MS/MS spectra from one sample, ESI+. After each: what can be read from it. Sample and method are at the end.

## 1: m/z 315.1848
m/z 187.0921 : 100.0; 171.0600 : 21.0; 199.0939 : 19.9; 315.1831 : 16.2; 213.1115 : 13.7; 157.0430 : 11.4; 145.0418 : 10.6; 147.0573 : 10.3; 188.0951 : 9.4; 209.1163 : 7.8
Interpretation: No confident match or formula. It comes off at 295 s.

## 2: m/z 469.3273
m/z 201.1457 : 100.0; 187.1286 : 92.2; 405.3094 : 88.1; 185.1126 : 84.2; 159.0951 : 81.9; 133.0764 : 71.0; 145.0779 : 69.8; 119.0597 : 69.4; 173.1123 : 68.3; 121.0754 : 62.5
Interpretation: Mass differences fit CH2O2 + H2O to 405.3094. Small ions: 133.0764 C8H9N2+. It comes off at 239 s.

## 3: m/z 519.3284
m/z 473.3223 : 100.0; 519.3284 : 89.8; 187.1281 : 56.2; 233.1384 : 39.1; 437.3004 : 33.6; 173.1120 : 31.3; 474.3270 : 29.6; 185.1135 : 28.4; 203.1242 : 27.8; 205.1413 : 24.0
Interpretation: Mass differences fit CH2O2 to 473.3223. It comes off at 218 s.

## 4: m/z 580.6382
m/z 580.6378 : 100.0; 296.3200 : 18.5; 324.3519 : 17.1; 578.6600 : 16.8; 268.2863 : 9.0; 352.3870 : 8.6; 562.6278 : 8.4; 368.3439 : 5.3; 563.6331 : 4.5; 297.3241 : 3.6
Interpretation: Mass differences fit H2O to 562.6278. It comes off at 385 s.

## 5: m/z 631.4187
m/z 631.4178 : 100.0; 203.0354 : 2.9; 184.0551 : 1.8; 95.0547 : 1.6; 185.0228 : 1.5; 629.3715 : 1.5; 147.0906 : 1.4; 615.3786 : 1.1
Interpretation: Ion formula probably C35H60NaO8+. A better scan would help confirm this. It comes off at 371 s.

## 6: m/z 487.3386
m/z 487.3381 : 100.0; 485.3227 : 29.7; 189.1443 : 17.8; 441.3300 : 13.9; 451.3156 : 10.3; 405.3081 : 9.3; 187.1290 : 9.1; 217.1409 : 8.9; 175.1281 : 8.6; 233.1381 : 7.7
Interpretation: Mass differences fit 2 H2O to 451.3156. It comes off at 277 s.

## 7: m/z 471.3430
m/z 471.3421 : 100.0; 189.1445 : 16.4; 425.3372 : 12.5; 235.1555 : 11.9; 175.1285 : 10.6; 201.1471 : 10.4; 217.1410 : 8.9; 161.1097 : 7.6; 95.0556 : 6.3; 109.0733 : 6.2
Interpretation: Mass differences fit CH2O2 to 425.3372. It comes off at 306 s.

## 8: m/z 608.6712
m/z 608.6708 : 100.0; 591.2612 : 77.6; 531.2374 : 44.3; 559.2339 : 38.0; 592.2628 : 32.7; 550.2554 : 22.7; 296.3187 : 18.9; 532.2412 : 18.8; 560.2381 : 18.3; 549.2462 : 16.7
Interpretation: Ion formula probably C41H86NO+. The call may need more than this one scan. Much of the strong signal is not assigned to this ion. It comes off at 361 s.

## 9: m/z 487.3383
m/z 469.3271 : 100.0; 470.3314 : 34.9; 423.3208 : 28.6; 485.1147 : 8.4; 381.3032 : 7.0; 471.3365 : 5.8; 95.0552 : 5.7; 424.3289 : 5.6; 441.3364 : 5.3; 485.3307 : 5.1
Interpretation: Mass differences fit H2O to 469.3271, CH2O2 + H2O to 423.3208. It comes off at 350 s.

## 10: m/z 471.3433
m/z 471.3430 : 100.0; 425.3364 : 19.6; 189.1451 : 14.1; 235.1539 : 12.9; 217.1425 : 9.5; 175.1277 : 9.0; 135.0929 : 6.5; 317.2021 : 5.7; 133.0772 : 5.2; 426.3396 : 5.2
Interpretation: Mass differences fit CH2O2 to 425.3364. It comes off at 308 s.

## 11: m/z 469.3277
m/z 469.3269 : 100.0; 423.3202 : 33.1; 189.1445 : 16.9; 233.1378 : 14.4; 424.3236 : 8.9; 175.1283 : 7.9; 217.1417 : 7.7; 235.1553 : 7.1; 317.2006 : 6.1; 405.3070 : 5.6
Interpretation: Mass differences fit CH2O2 to 423.3202. It comes off at 322 s.

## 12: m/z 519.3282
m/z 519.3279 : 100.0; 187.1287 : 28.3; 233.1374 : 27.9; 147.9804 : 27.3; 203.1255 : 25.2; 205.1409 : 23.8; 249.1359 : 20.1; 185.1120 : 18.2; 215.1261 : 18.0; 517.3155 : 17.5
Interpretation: No annotation. It comes off at 221 s.

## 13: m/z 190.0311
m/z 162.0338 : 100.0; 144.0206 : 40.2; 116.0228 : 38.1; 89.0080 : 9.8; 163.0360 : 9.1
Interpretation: Likely calcium adduct ion: CaC6H13NOCl+. It comes off at 89 s.

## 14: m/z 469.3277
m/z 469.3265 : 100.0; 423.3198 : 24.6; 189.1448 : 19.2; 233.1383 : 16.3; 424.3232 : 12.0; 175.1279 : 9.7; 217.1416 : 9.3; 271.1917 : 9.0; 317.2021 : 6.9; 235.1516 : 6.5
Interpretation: No confident match or formula. It comes off at 321 s.

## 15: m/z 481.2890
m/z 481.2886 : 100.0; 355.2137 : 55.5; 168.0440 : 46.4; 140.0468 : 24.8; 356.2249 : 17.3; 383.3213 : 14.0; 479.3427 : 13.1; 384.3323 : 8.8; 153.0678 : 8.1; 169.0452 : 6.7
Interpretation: Ranked ion formulas (unconfirmed): C23H42N2NaO7+, score 0.10. It comes off at 359 s.

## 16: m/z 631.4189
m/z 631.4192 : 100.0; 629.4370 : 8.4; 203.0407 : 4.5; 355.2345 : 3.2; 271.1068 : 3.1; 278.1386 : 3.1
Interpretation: Ion formula probably C35H60NaO8+. A better scan would help confirm this. It comes off at 372 s.

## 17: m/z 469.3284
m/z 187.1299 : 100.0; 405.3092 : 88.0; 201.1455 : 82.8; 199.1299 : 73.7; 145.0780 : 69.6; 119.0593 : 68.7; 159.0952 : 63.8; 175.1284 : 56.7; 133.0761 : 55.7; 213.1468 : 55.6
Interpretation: Small ions: 133.0761 C8H9N2+. It comes off at 238 s.

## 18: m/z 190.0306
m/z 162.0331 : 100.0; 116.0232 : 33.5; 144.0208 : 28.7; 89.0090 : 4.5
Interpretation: Likely calcium adduct ion: CaC6H13NOCl+. It comes off at 86 s.

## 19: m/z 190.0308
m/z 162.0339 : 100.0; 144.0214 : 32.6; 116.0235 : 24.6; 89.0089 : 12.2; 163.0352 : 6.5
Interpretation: Likely calcium adduct ion: CaC6H13NOCl+. It comes off at 92 s.

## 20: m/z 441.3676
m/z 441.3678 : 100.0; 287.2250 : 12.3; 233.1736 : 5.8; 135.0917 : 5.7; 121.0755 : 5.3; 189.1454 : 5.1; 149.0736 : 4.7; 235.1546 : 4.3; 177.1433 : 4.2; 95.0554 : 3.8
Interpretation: Small ions: 135.0917 C8H11N2+, 121.0755 C7H9N2+. It comes off at 393 s.

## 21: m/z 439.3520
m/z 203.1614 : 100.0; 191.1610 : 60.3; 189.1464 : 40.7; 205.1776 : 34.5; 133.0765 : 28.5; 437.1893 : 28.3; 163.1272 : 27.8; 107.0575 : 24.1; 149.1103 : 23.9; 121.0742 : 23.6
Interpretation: Small ions: 133.0765 C8H9N2+. It comes off at 358 s.

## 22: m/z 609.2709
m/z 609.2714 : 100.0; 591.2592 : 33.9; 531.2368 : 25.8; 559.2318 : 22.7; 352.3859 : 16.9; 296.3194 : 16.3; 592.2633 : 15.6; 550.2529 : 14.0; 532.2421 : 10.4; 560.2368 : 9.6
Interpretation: Ion formula probably C34H41O10+. It comes off at 365 s.

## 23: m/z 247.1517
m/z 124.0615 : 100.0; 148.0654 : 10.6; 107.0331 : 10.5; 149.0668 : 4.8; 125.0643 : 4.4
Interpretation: Unassigned. It comes off at 376 s.

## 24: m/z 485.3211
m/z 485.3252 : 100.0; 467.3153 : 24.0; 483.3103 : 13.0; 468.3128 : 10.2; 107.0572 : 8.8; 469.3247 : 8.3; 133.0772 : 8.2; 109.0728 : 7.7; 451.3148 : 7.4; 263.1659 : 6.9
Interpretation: No annotation. It comes off at 281 s.

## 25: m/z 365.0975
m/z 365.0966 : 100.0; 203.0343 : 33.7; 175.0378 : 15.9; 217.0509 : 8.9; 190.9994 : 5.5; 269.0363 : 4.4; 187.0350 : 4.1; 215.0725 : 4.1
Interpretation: No confident match or formula. It comes off at 17 s.

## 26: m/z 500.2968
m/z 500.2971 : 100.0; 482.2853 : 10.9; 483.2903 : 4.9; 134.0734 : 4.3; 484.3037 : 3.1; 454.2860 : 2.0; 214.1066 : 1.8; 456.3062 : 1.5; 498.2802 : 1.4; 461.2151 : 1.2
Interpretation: Mass differences fit H2O to 482.2853, CO2 to 456.3062. It comes off at 179 s.

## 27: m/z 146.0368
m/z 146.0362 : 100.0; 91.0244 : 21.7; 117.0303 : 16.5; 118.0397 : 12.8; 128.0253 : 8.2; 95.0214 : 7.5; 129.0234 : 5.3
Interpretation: Mass differences fit H2O to 128.0253. It comes off at 84 s.

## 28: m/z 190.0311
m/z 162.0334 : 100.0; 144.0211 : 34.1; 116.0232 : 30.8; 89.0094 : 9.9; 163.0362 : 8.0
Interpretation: Likely calcium adduct ion: CaC6H13NOCl+. It comes off at 90 s.

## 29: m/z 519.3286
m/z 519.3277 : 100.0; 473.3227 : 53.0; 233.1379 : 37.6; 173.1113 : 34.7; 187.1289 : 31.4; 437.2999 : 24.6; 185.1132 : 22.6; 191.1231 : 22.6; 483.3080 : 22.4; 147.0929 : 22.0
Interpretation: Mass differences fit CH2O2 to 473.3227. It comes off at 220 s.

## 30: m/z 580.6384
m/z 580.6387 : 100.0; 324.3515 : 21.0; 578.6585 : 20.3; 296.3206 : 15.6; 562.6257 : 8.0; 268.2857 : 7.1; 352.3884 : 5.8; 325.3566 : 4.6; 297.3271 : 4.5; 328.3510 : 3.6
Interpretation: Mass differences fit H2O to 562.6257. It comes off at 382 s.

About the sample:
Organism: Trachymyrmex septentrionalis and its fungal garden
Mass spectrometer: impact HD
Material: fungus garden
Latitude and longitude as deposited: 39.92 N, 74.52 W
Extract: dichloromethane:methanol 2:1
Data set: Trachymyrmex septentrionalis fungus gardens - NJ2017-NC2019
